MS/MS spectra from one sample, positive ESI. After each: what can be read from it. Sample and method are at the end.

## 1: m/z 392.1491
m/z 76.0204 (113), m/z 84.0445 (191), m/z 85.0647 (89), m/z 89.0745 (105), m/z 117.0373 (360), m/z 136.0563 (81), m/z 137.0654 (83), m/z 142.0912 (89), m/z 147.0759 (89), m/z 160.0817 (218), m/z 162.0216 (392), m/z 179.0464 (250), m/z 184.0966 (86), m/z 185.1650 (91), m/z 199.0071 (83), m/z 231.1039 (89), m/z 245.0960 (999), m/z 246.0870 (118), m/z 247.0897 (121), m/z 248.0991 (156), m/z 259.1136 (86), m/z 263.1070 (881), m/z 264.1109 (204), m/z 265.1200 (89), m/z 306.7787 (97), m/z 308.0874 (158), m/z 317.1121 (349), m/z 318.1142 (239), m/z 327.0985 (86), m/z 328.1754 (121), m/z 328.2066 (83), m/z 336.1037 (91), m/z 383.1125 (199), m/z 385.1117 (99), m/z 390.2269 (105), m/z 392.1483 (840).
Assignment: Precursor loses C5H7NO3 to 263.1070. Small ions: 84.0445 C4H6NO+. Commonly read as 84.0445 (glutamate or glutamine fragment), though other structures fit. RT 3.4 min.

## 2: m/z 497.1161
m/z 86.0929 (45), m/z 97.0288 (41) <C5H5O2+>, m/z 136.0608 (999), m/z 137.0638 (122), m/z 159.0573 (60), m/z 175.0999 (42), m/z 177.0323 (63), m/z 184.0994 (63), m/z 185.0396 (50), m/z 188.0821 (52), m/z 248.0400 (50), m/z 252.0867 (59), m/z 261.1295 (120), m/z 293.1035 (50), m/z 300.0518 (43), m/z 308.1039 (55), m/z 324.3568 (42), m/z 327.1872 (46), m/z 332.0900 (55), m/z 335.0835 (104), m/z 348.0715 (244), m/z 367.1183 (43), m/z 384.1973 (42), m/z 409.0468 (46), m/z 409.6768 (46), m/z 417.0656 (49), m/z 428.0367 (622), m/z 429.0372 (149), m/z 435.1014 (62), m/z 437.1422 (88), m/z 444.1167 (43), m/z 452.1083 (48), m/z 452.9139 (45), m/z 464.1290 (64), m/z 494.4733 (57), m/z 497.1188 (853) <precursor>.
Assignment: Ion C18H22N6O9P+, likely [M+H]+ of C18H21N6O9P; structure open. Class: Purine nucleotides. RT 3.4 min.
Chance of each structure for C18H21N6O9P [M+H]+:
  43% 2-Amino-3-hydroxy-4-methylbenzoyl-AMP, Cc1ccc(C(=O)OP(=O)(O)OCC2OC(n3cnc4c(N)ncnc43)C(O)C2O)c(N)c1O
  8% Cc1ncc(COP(=O)(O)OC2C(CO)OC(n3cnc4c(N)ncnc43)C2O)c(C=O)c1O
  49% other

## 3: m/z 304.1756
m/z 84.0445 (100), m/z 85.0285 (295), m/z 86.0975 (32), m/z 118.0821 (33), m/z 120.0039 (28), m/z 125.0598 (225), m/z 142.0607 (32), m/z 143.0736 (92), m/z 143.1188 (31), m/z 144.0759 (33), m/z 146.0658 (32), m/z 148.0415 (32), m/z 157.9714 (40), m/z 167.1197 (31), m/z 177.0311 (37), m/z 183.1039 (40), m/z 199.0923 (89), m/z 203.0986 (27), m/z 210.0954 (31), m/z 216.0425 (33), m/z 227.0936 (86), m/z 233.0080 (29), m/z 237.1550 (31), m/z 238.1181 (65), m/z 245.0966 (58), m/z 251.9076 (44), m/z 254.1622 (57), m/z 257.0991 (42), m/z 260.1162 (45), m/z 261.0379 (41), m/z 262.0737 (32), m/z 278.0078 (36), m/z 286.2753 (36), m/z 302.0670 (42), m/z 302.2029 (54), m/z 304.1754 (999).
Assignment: Probably CAR 7:1;O2, C14H25NO6, as [M+H]+. RT 3.4 min.

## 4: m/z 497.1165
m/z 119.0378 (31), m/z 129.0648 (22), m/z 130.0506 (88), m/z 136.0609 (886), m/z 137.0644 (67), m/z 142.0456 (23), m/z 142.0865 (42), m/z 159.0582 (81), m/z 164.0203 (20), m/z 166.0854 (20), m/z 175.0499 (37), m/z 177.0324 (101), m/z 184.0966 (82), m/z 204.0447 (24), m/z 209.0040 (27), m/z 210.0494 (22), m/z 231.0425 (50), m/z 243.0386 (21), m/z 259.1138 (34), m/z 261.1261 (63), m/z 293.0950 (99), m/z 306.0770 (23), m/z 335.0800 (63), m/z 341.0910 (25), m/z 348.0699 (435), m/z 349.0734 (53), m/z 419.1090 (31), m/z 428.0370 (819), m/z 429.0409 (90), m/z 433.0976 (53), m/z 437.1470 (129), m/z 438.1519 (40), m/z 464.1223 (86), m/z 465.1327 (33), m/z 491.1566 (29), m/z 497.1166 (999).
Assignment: Tentative composition C18H22N6O9P+. This scan alone may not settle the call. RT 3.4 min.

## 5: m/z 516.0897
m/z 85.0651 (22), m/z 97.0272 (42) <C5H5O2+>, m/z 136.0615 (999) <C5H6N5+>, m/z 137.0650 (26), m/z 193.0305 (34), m/z 211.0431 (21), m/z 227.0373 (27), m/z 238.9930 (45), m/z 250.0517 (22), m/z 250.0994 (27), m/z 266.0038 (30), m/z 274.9779 (44), m/z 286.0638 (22), m/z 302.0362 (22), m/z 312.0479 (40), m/z 316.0135 (28), m/z 318.0371 (34), m/z 326.0093 (47), m/z 344.0205 (38), m/z 348.0701 (31), m/z 349.0691 (26), m/z 362.0315 (47), m/z 397.0615 (33), m/z 401.0456 (25), m/z 428.0370 (23), m/z 429.0106 (47), m/z 435.9490 (22), m/z 447.0352 (24), m/z 485.1281 (25), m/z 490.8089 (21), m/z 502.0613 (29), m/z 508.9950 (27), m/z 514.2469 (22), m/z 516.0894 (775) <precursor>.
Assignment: Tentative composition C14H24N5O12P2+. Class: Purine nucleotides. RT 3.4 min.
Chance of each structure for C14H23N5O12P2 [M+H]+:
  30% COC(CO)COP(=O)(O)OP(=O)(O)OCC1OC(n2cnc3c(N)ncnc32)C(O)C1O
  24% CC(O)C(O)COP(=O)(O)OP(=O)(O)OCC1OC(n2cnc3c(N)ncnc32)C(O)C1O
  46% other

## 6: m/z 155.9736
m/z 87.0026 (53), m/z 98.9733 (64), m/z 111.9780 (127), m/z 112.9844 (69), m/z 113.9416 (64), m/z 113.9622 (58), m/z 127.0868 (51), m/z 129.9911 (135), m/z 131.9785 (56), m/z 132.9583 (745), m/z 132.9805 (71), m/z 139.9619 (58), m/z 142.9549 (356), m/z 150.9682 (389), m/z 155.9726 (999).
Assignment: Likely inorganic or metal-containing ion. RT 3.4 min.

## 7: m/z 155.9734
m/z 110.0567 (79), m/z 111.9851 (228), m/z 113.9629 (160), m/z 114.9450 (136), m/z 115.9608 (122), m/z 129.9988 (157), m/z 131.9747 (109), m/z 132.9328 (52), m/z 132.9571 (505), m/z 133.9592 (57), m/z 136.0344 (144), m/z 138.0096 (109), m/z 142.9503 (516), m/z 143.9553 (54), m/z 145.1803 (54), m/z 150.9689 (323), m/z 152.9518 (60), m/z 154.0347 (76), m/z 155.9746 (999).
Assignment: Likely inorganic or metal-containing ion. RT 3.5 min.

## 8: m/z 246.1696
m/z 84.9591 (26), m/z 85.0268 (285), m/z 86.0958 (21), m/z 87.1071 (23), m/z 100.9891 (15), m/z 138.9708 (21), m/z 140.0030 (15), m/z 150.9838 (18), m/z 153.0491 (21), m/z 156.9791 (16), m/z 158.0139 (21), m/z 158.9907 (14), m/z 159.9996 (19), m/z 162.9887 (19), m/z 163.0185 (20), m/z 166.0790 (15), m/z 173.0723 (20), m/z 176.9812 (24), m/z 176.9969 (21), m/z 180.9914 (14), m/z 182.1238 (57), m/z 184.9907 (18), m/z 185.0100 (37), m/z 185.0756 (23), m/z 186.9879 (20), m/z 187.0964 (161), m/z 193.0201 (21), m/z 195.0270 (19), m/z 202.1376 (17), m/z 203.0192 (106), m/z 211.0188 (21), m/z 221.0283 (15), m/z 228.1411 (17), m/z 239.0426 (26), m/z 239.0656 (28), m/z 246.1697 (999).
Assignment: Ion formula C12H24NO4+; adduct and structure open. RT 3.5 min.

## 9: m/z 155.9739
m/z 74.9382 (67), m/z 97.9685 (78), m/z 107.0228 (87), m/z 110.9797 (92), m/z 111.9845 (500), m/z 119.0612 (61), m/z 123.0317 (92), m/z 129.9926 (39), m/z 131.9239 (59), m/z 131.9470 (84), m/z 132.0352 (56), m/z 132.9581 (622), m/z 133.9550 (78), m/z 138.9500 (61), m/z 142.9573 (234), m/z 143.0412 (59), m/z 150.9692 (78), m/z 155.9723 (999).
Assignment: Likely inorganic or metal-containing ion. RT 3.5 min.

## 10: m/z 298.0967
m/z 76.0289 (22), m/z 86.0939 (27), m/z 91.0520 (26), m/z 110.0555 (20), m/z 119.0081 (23), m/z 120.0388 (20), m/z 121.0843 (33), m/z 123.1173 (29), m/z 126.0516 (27), m/z 129.1012 (27), m/z 136.0611 (999) <C5H6N5+>, m/z 137.0258 (27), m/z 137.0625 (90), m/z 152.0564 (30), m/z 156.0707 (25), m/z 163.0382 (24), m/z 168.0931 (26), m/z 179.9429 (30), m/z 193.1418 (20), m/z 203.0550 (24), m/z 209.1498 (26), m/z 213.0147 (22), m/z 221.0220 (23), m/z 225.1172 (23), m/z 230.9237 (22), m/z 230.9916 (22), m/z 237.0491 (34), m/z 243.1171 (24), m/z 252.0109 (23), m/z 252.0840 (31), m/z 259.0125 (22), m/z 273.0261 (32), m/z 286.1147 (21), m/z 296.1281 (193), m/z 298.0959 (252) <precursor>.
Assignment: Tentative composition C11H16N5O3S+. Class: 5'-deoxyribonucleosides. RT 3.6 min.
Chance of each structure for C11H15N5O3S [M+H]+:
  26% 5'-methylthioadenosine, CSCC1OC(n2cnc3c(N)ncnc32)C(O)C1O
  10% CSC1C(O)C(CO)OC1n1cnc2c(N)ncnc21
  7% CC1(n2cnc3c(N)ncnc32)OC(CO)C(O)C1S
  57% other

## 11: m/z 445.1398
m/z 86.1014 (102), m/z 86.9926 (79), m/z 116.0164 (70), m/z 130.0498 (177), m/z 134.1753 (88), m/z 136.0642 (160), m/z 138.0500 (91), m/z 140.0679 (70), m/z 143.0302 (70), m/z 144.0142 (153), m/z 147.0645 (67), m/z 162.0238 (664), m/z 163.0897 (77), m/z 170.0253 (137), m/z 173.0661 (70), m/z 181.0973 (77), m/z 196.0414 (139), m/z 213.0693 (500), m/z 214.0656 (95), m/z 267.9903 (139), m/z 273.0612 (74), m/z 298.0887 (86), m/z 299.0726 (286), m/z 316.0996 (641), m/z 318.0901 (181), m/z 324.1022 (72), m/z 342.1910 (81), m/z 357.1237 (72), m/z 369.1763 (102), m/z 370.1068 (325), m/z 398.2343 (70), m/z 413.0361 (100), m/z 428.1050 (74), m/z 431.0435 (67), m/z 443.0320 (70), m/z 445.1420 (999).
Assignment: Precursor loses C2H5NO2 to 370.1068. Small ions: 130.0498 C5H8NO3+. RT 3.6 min.

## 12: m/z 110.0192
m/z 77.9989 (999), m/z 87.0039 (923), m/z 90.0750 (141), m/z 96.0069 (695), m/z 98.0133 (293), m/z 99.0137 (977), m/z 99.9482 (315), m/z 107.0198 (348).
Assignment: Likely magnesium adduct ion: MgC2H7O2Na+. RT 3.6 min.

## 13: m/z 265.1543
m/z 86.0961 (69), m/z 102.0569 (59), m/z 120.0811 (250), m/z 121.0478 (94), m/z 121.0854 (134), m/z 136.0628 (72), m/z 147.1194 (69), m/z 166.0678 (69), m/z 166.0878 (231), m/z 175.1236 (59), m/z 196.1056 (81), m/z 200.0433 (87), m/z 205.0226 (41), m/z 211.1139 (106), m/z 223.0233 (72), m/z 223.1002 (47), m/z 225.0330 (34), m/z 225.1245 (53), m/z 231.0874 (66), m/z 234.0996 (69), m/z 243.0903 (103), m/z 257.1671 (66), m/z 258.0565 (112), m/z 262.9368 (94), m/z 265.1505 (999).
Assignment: Small ions: 121.0854 C5H13O3+, 120.0811 C8H10N+, 86.0961 C5H12N+. Commonly read as 120.0811 (phenylalanine immonium), 86.0961 (leucine or isoleucine immonium), though other structures fit. RT 3.7 min.

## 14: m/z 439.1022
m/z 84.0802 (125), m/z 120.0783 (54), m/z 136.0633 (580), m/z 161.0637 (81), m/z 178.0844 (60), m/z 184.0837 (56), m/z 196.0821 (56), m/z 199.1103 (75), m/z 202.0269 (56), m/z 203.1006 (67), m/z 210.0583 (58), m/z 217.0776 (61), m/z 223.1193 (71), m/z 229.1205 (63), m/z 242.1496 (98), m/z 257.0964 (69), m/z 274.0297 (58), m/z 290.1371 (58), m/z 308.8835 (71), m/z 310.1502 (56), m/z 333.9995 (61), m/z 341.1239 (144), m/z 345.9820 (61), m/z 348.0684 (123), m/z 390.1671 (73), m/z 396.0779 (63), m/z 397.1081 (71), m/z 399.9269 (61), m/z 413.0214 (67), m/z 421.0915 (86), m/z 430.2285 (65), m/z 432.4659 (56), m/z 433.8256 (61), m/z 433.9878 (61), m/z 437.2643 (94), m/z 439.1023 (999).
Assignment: Precursor loses H2O to 421.0915, H3PO4 to 341.1239. Small ions: 84.0802 C5H10N+. Commonly read as 84.0802 (lysine or pipecolate immonium), though other structures fit. RT 3.7 min.

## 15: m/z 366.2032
m/z 86.0961 (328) <C5H12N+>, m/z 87.0994 (102), m/z 116.9377 (81), m/z 120.0799 (999) <C8H10N+>, m/z 151.0705 (84) <C4H11N2O4+>, m/z 156.0731 (137), m/z 160.0812 (66), m/z 190.1196 (142), m/z 217.1214 (109) <C14H17O2+>, m/z 222.0224 (64), m/z 225.0538 (79), m/z 231.0491 (86), m/z 233.1361 (127), m/z 233.1668 (412), m/z 234.1645 (173), m/z 253.1187 (183) <C12H17N2O4+>, m/z 256.1264 (64), m/z 261.1584 (775) <C15H21N2O2+>, m/z 262.1579 (153), m/z 292.1233 (69), m/z 300.2002 (81), m/z 318.0558 (69), m/z 319.1394 (178) <C17H21NO5+•>, m/z 319.7558 (71), m/z 321.0863 (76), m/z 321.1497 (94), m/z 323.1377 (84), m/z 325.0673 (74), m/z 330.0388 (79), m/z 330.8267 (69), m/z 345.0756 (94), m/z 348.1889 (107) <C18H26N3O4+>, m/z 359.8892 (79), m/z 363.2078 (76), m/z 364.1854 (267), m/z 366.2025 (480) <precursor>.
Assignment: Ion C18H28N3O5+, likely [M+H]+ of C18H27N3O5; structure open. RT 3.8 min.
Chance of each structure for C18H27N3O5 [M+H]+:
  20% Phe-Leu-Ser, CC(C)CC(NC(=O)C(N)Cc1ccccc1)C(=O)NC(CO)C(=O)O
  17% Phe-Ile-Ser, CCC(C)C(NC(=O)C(N)Cc1ccccc1)C(=O)NC(CO)C(=O)O
  12% Leu-Phe-Ser, CC(C)CC(N)C(=O)NC(Cc1ccccc1)C(=O)NC(CO)C(=O)O
  6% Ile-Phe-Ser, CCC(C)C(N)C(=O)NC(Cc1ccccc1)C(=O)NC(CO)C(=O)O
  5% Leu-Ser-Phe, CC(C)CC(N)C(=O)NC(CO)C(=O)NC(Cc1ccccc1)C(=O)O
  40% other

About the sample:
Source: Mus musculus
Acquired on: maXis
Run details: health: autism spectrum disorder model
Project: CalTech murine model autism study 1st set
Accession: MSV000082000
